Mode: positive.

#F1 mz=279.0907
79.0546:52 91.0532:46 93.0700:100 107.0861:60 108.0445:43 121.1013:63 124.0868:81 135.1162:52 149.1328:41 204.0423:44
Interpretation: [M+H]+ of C12H14N4O2S; best candidate, uncertain: Sulfisomidine, Cc1cc(NS(=O)(=O)c2ccc(N)cc2)nc(C)n1. Class: Benzene and substituted derivatives. tR 6.7 min.
Candidates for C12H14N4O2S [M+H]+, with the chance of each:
- Sulfisomidine, Cc1cc(NS(=O)(=O)c2ccc(N)cc2)nc(C)n1 0.58
- other 0.42

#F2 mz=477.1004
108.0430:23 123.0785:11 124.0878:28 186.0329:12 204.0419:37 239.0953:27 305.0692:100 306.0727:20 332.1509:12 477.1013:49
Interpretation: Ion formula probably C22H21O12+. This scan alone may not settle the call. tR 4.1 min.

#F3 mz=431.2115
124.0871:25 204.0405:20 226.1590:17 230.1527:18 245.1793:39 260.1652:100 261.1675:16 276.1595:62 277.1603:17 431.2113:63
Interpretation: Formula candidates: C22H31N4O3S+ (score 0.18, explains 97%). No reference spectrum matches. tR 5.2 min.

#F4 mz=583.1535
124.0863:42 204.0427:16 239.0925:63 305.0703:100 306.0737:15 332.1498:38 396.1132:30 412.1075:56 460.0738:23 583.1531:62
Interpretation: By mass alone: 124.0863 C6H10N3+. Formula candidates: C26H28N2NaO12+ (score 0.20, explains 94%). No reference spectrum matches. tR 4.6 min.

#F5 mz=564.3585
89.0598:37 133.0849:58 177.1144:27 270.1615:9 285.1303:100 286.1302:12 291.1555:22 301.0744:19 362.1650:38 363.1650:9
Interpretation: Assigned ions: 362.1650 C12H28NO11+, 133.0849 C6H13O3+, 89.0598 C4H9O2+. Ion formula probably C24H54NO13+. tR 3.8 min.

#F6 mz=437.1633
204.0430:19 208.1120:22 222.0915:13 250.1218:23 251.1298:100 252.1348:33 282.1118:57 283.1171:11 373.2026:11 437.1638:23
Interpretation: Formula candidates: C23H25N4O3S+ (score 0.30, explains 100%). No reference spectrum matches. tR 6.0 min.

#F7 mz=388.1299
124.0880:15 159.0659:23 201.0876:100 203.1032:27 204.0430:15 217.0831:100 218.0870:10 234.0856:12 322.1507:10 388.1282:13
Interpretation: Ion C15H18N9O2S+, likely [M+H]+ of C15H17N9O2S; structure open. Class: Benzene and substituted derivatives. tR 2.7 min.
Candidates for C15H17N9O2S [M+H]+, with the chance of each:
- Cc1cc(C)nc(NS(=O)(=O)c2ccc(Nc3nc(N)nc(N)n3)cc2)n1 (in silico) 0.14
- other 0.86

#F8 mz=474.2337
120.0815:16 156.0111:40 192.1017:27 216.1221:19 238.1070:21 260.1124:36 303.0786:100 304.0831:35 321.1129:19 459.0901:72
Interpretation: By mass alone: 120.0815 C8H10N+. Formula: undetermined. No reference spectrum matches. tR 3.6 min.

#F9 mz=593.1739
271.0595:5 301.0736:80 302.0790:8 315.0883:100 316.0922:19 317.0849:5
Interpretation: Formula candidates: C28H30N2NaO11+ (score 0.15, explains 100%). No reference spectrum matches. tR 3.9 min.

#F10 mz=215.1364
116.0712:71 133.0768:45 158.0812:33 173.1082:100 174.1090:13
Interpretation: Formula: undetermined. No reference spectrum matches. tR 0.5 min.

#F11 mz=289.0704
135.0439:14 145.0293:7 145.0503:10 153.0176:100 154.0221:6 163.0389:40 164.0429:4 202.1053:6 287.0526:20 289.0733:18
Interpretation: [M+H]+ of C15H12O6; probably Eriodictyol, O=C1CC(c2ccc(O)c(O)c2)Oc2cc(O)cc(O)c21 or a near isomer. Class: Linear 1,3-diarylpropanoids. tR 4.4 min.
Candidates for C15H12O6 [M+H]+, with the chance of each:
- Eriodictyol, O=C1CC(c2ccc(O)c(O)c2)Oc2cc(O)cc(O)c21 0.36
- 2',3,4,4',6'-pentahydroxychalcone, O=C(C=Cc1ccc(O)c(O)c1)c1c(O)cc(O)cc1O 0.22
- other 0.42

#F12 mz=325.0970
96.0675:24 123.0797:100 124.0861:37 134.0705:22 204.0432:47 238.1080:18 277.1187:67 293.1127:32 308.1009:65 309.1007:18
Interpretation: By mass alone: 134.0705 C7H8N3+, 124.0861 C6H10N3+. Formula: undetermined. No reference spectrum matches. tR 4.4 min.

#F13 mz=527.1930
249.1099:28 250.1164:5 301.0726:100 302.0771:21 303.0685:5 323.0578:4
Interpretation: Formula candidates: C32H28N2NaO4+ (score 0.43, explains 100%). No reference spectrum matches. tR 3.3 min.

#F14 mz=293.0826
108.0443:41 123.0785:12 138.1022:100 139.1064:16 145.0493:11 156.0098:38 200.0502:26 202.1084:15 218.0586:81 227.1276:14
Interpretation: By mass alone: 138.1022 C7H12N3+. Formula: undetermined. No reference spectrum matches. tR 3.8 min.

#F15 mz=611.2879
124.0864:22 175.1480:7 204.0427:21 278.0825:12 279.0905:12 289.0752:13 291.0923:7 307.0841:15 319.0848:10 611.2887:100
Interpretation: By mass alone: 124.0864 C6H10N3+. Formula: undetermined. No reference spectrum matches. tR 6.6 min.

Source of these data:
Mass spectrometer: maXis
Sample: run type: blank; method: C18 reverse phase UHPLC, maXis Impact HD, ESI positive, LC-MS/MS
Title: GFOP - Food - Italy - Italy plate1
